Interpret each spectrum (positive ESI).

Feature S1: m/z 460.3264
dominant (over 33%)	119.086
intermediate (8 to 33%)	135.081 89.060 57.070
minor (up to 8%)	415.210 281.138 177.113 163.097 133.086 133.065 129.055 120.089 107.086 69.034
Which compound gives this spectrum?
Best ion formula, uncertain: C24H46NO7+. Another ion of the same compound would help confirm this. Confidence 0.56. It comes off at 238 s.
Peak assignments: m/z 57.070 C4H9+; m/z 107.086 C8H11+; m/z 119.086 C9H11+; m/z 135.081 C9H11O+

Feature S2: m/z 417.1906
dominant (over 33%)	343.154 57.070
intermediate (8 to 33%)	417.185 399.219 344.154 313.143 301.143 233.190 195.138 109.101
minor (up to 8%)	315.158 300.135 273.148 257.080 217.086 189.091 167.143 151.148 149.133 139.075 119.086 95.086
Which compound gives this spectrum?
Best ion formula, uncertain: C21H30NaO7+. Another ion of the same compound would help confirm this. Confidence 0.80. It comes off at 253 s.
Peak assignments: m/z 57.070 C4H9+; m/z 95.086 C7H11+; m/z 109.101 C8H13+; m/z 119.086 C9H11+; m/z 149.133 C11H17+; m/z 151.148 C11H19+; m/z 167.143 C11H19O+; m/z 195.138 C12H19O2+; m/z 217.086 C13H13O3+; m/z 233.190 C16H25O+; m/z 257.080 C13H14NaO4+; m/z 343.154 C20H23O5+; m/z 417.185 C21H30NaO7+ (precursor)

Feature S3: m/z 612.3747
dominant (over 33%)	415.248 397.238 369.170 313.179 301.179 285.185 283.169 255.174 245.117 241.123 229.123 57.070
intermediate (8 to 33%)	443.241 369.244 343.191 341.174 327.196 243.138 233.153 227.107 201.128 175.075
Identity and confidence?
Small ions: 57.070 C4H9+. No confident formula. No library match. It comes off at 244 s.

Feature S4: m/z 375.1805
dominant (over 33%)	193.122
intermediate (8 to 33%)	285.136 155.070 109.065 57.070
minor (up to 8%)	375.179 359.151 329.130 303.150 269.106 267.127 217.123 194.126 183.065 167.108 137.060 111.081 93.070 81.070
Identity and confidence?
Best ion formula, uncertain: C21H27O6+. Confidence 0.59. It comes off at 204 s.
Peak assignments: m/z 57.070 C4H9+; m/z 81.070 C6H9+; m/z 109.065 C7H9O+; m/z 137.060 C8H9O2+; m/z 155.070 C8H11O3+; m/z 183.065 C9H11O4+; m/z 193.122 C12H17O2+; m/z 217.123 C14H17O2+; m/z 375.179 C21H27O6+ (precursor)

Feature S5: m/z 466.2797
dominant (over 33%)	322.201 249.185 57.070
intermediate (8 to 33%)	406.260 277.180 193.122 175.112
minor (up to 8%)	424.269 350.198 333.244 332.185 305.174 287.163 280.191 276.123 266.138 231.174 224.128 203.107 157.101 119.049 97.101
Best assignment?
Best ion formula, uncertain: C25H40NO7+. Confidence 0.81. It comes off at 230 s.
Peak assignments: m/z 57.070 C4H9+; m/z 119.049 C8H7O+; m/z 157.101 C12H13+; m/z 175.112 C12H15O+; m/z 193.122 C12H17O2+; m/z 224.128 C12H18NO3+; m/z 249.185 C16H25O2+; m/z 266.138 C14H20NO4+; m/z 276.123 C15H18NO4+; m/z 277.180 C17H25O3+; m/z 280.191 C16H26NO3+; m/z 322.201 C18H28NO4+; m/z 332.185 C19H26NO4+; m/z 333.244 C21H33O3+; m/z 350.198 C19H28NO5+; m/z 406.260 C23H36NO5+

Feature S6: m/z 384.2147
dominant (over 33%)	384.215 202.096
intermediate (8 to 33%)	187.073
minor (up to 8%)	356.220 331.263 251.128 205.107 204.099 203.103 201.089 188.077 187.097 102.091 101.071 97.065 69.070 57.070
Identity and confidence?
Best ion formula, uncertain: C23H30NO4+. A better scan would help confirm this. It comes off at 226 s.

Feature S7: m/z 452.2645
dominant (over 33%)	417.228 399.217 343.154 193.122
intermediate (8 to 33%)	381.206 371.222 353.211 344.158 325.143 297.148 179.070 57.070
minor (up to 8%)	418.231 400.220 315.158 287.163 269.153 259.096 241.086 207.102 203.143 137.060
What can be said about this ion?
Ion C24H38NO7+, likely [M+NH4]+ of C24H34O7; structure open. Confidence 0.96. It comes off at 228 s.
Peak assignments: m/z 57.070 C4H9+; m/z 137.060 C8H9O2+; m/z 179.070 C10H11O3+; m/z 193.122 C12H17O2+; m/z 203.143 C14H19O+; m/z 207.102 C12H15O3+; m/z 241.086 C15H13O3+; m/z 287.163 C18H23O3+; m/z 353.211 C23H29O3+; m/z 371.222 C23H31O4+; m/z 381.206 C24H29O4+; m/z 399.217 C24H31O5+; m/z 417.228 C24H33O6+

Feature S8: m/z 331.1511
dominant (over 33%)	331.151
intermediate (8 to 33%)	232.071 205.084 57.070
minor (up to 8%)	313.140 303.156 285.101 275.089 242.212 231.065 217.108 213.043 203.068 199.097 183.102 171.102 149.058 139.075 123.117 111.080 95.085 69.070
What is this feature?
Best ion formula, uncertain: C17H24NaO5+. Confidence 0.81. It comes off at 212 s.
Peak assignments: m/z 57.070 C4H9+; m/z 69.070 C5H9+; m/z 95.085 C7H11+; m/z 111.080 C7H11O+; m/z 123.117 C9H15+; m/z 139.075 C8H11O2+; m/z 149.058 C7H10NaO2+; m/z 171.102 C9H15O3+; m/z 183.102 C10H15O3+; m/z 199.097 C10H15O4+; m/z 203.068 C10H12NaO3+; m/z 205.084 C10H14NaO3+; m/z 217.108 C10H17O5+; m/z 232.071 C11H13NaO4+•; m/z 275.089 C13H16NaO5+; m/z 303.156 C16H24NaO4+; m/z 313.140 C17H22NaO4+; m/z 331.151 C17H24NaO5+ (precursor)

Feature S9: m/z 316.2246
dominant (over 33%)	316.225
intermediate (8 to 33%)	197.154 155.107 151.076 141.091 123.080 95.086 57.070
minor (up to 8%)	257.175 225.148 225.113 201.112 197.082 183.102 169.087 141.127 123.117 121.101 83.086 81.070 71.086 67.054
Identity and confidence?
Best ion formula, uncertain: C18H31NNaO2+. Another ion of the same compound would help confirm this. Confidence 0.82. It comes off at 250 s.
Peak assignments: m/z 57.070 C4H9+; m/z 67.054 C5H7+; m/z 71.086 C5H11+; m/z 81.070 C6H9+; m/z 83.086 C6H11+; m/z 95.086 C7H11+; m/z 121.101 C9H13+; m/z 123.080 C8H11O+; m/z 123.117 C9H15+; m/z 141.091 C8H13O2+; m/z 141.127 C9H17O+; m/z 151.076 C9H11O2+; m/z 155.107 C9H15O2+; m/z 197.154 C12H21O2+; m/z 201.112 C11H16NNaO+•; m/z 257.175 C15H24NNaO+•; m/z 316.225 C18H31NNaO2+ (precursor)

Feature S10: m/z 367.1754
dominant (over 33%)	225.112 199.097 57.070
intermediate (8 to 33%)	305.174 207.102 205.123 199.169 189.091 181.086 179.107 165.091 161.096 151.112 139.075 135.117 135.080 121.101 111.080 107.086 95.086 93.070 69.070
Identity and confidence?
Best ion formula, uncertain: C19H27O7+. Confidence 0.57. It comes off at 249 s.
Peak assignments: m/z 57.070 C4H9+; m/z 69.070 C5H9+; m/z 93.070 C7H9+; m/z 95.086 C7H11+; m/z 107.086 C8H11+; m/z 111.080 C7H11O+; m/z 121.101 C9H13+; m/z 135.080 C9H11O+; m/z 135.117 C10H15+; m/z 139.075 C8H11O2+; m/z 151.112 C10H15O+; m/z 161.096 C11H13O+; m/z 165.091 C10H13O2+; m/z 179.107 C11H15O2+; m/z 181.086 C10H13O3+; m/z 189.091 C12H13O2+; m/z 199.097 C10H15O4+; m/z 199.169 C12H23O2+; m/z 205.123 C13H17O2+; m/z 207.102 C12H15O3+; m/z 225.112 C12H17O4+; m/z 305.174 C18H25O4+

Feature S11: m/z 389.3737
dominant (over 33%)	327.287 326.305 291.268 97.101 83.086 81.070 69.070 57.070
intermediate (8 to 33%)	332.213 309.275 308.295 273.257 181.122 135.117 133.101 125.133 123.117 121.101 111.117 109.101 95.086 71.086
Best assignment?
Small ions: 135.117 C10H15+, 133.101 C10H13+, 125.133 C9H17+, 123.117 C9H15+, 121.101 C9H13+, 111.117 C8H15+, 109.101 C8H13+, 97.101 C7H13+, 95.086 C7H11+, 83.086 C6H11+, 81.070 C6H9+, 71.086 C5H11+, 69.070 C5H9+, 57.070 C4H9+. Formula candidates: C22H49N2O3+, score 0.23. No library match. It comes off at 249 s.

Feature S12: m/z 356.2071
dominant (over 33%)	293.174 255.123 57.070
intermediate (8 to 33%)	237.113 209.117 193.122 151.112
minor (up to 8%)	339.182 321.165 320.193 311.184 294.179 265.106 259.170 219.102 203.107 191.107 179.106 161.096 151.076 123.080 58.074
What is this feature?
Best ion formula, uncertain: C18H30NO6+. Confidence 0.58. It comes off at 218 s.
Peak assignments: m/z 57.070 C4H9+; m/z 151.112 C10H15O+; m/z 193.122 C12H17O2+; m/z 209.117 C12H17O3+; m/z 237.113 C13H17O4+; m/z 255.123 C13H19O5+; m/z 293.174 C17H25O4+; m/z 311.184 C17H27O5+; m/z 339.182 C18H27O6+

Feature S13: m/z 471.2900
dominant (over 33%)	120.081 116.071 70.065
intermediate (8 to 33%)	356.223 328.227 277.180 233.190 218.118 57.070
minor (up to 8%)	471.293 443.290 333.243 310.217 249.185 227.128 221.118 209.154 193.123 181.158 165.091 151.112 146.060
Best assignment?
Small ions: 120.081 C8H10N+, 116.071 C5H10NO2+, 70.065 C4H8N+, 57.070 C4H9+. Commonly read as 120.081 (phenylalanine immonium), 70.065 (proline immonium), though other structures fit. Formula candidates: C24H43N2O5S+, score 0.09. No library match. It comes off at 246 s.

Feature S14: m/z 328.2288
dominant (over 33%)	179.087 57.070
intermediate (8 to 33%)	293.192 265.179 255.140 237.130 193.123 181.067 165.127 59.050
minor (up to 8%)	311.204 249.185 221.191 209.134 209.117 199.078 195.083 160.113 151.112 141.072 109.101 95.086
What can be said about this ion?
Precursor loses H2O + NH3 to 293.192. Small ions: 95.086 C7H11+, 59.050 C3H7O+, 57.070 C4H9+. No confident formula. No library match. It comes off at 217 s.

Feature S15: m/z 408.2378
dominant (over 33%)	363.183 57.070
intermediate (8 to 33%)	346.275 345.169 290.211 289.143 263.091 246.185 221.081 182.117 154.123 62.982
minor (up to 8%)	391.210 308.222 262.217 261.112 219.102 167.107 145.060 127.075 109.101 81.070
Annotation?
Best ion formula, uncertain: C22H34NO6+. Confidence 0.62. It comes off at 237 s.
Peak assignments: m/z 57.070 C4H9+; m/z 81.070 C6H9+; m/z 109.101 C8H13+; m/z 127.075 C7H11O2+; m/z 154.123 C9H16NO+; m/z 167.107 C10H15O2+; m/z 182.117 C10H16NO2+; m/z 219.102 C13H15O3+; m/z 221.081 C12H13O4+; m/z 246.185 C16H24NO+; m/z 261.112 C15H17O4+; m/z 262.217 C17H28NO+; m/z 263.091 C14H15O5+; m/z 289.143 C17H21O4+; m/z 290.211 C18H28NO2+; m/z 308.222 C18H30NO3+; m/z 345.169 C20H25O5+; m/z 363.183 C20H27O6+; m/z 391.210 C22H31O6+

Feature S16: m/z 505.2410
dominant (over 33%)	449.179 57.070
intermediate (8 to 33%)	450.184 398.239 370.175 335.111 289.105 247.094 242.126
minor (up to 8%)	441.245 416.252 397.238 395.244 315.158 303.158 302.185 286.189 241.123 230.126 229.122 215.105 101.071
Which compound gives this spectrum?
Best ion formula, uncertain: C25H38NaO9+. Confidence 0.50. It comes off at 243 s.
Peak assignments: m/z 57.070 C4H9+; m/z 215.105 C12H16NaO2+; m/z 229.122 C15H17O2+; m/z 241.123 C16H17O2+; m/z 247.094 C12H16NaO4+; m/z 289.105 C14H18NaO5+; m/z 335.111 C15H20NaO7+; m/z 395.244 C22H35O6+; m/z 449.179 C21H30NaO9+

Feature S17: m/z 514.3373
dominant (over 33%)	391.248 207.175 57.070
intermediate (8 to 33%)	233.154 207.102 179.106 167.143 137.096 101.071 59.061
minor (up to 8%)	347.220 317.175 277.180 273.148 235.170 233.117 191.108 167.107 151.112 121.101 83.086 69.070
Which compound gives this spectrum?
Ion C27H48NO8+, likely [M+NH4]+ of C27H44O8; structure open. A better scan would help confirm this. Confidence 0.80. It comes off at 256 s.
Peak assignments: m/z 57.070 C4H9+; m/z 69.070 C5H9+; m/z 83.086 C6H11+; m/z 121.101 C9H13+; m/z 137.096 C9H13O+; m/z 151.112 C10H15O+; m/z 167.107 C10H15O2+; m/z 167.143 C11H19O+; m/z 179.106 C11H15O2+; m/z 191.108 C12H15O2+; m/z 207.102 C12H15O3+; m/z 207.175 C14H23O+; m/z 233.117 C14H17O3+; m/z 233.154 C15H21O2+; m/z 235.170 C15H23O2+; m/z 273.148 C17H21O3+; m/z 277.180 C17H25O3+

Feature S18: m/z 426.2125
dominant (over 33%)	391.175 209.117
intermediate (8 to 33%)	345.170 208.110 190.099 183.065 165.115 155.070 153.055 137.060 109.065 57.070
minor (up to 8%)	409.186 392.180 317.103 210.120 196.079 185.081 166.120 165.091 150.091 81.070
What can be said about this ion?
Best ion formula, uncertain: C21H32NO8+. Confidence 0.54. It comes off at 202 s.
Peak assignments: m/z 57.070 C4H9+; m/z 81.070 C6H9+; m/z 109.065 C7H9O+; m/z 137.060 C8H9O2+; m/z 150.091 C9H12NO+; m/z 153.055 C8H9O3+; m/z 155.070 C8H11O3+; m/z 165.091 C10H13O2+; m/z 165.115 C10H15NO+•; m/z 183.065 C9H11O4+; m/z 190.099 C12H14O2+•; m/z 208.110 C12H16O3+•; m/z 209.117 C12H17O3+; m/z 345.170 C20H25O5+; m/z 391.175 C21H27O7+; m/z 409.186 C21H29O8+

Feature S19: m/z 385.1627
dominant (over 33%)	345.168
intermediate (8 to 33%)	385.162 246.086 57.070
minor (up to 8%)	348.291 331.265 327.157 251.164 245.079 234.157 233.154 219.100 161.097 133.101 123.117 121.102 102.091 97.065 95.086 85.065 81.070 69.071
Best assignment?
Best ion formula, uncertain: C20H26NaO6+. Confidence 0.59. It comes off at 239 s.
Peak assignments: m/z 57.070 C4H9+; m/z 81.070 C6H9+; m/z 95.086 C7H11+; m/z 97.065 C6H9O+; m/z 233.154 C15H21O2+; m/z 246.086 C12H15NaO4+•; m/z 385.162 C20H26NaO6+ (precursor)

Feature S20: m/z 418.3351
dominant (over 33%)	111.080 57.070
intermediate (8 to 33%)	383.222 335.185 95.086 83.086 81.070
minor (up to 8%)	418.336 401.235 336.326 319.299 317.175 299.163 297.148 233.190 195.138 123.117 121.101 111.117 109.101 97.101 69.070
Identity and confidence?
Small ions: 109.101 C8H13+, 97.101 C7H13+, 95.086 C7H11+, 83.086 C6H11+, 81.070 C6H9+, 69.070 C5H9+, 57.070 C4H9+. Formula candidates: C23H48NO3S+, score 0.43. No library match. It comes off at 258 s.

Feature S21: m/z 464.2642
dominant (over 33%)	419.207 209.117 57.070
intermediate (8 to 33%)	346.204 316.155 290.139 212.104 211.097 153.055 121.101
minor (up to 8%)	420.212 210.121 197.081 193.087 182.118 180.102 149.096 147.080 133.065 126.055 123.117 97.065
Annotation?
Best ion formula, uncertain: C25H38NO7+. Confidence 0.72. It comes off at 223 s.
Peak assignments: m/z 57.070 C4H9+; m/z 97.065 C6H9O+; m/z 121.101 C9H13+; m/z 123.117 C9H15+; m/z 126.055 C6H8NO2+; m/z 133.065 C9H9O+; m/z 149.096 C10H13O+; m/z 153.055 C8H9O3+; m/z 180.102 C10H14NO2+; m/z 182.118 C10H16NO2+; m/z 193.087 C11H13O3+; m/z 197.081 C10H13O4+; m/z 209.117 C12H17O3+; m/z 211.097 C11H15O4+; m/z 212.104 C11H16O4+•; m/z 290.139 C16H20NO4+; m/z 316.155 C18H22NO4+; m/z 346.204 C20H28NO4+; m/z 419.207 C23H31O7+

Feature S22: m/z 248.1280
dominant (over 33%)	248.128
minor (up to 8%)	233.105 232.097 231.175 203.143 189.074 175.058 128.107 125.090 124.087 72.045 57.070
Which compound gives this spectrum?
Small ions: 72.045 C3H6NO+, 57.070 C4H9+. No confident formula. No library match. It comes off at 216 s.

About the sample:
Source given for the study: environmental samples
MS platform: Q Exactive
Preparation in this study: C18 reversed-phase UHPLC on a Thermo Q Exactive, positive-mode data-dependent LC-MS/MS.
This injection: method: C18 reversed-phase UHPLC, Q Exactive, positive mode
Dataset: EMP 500 Metabolomics
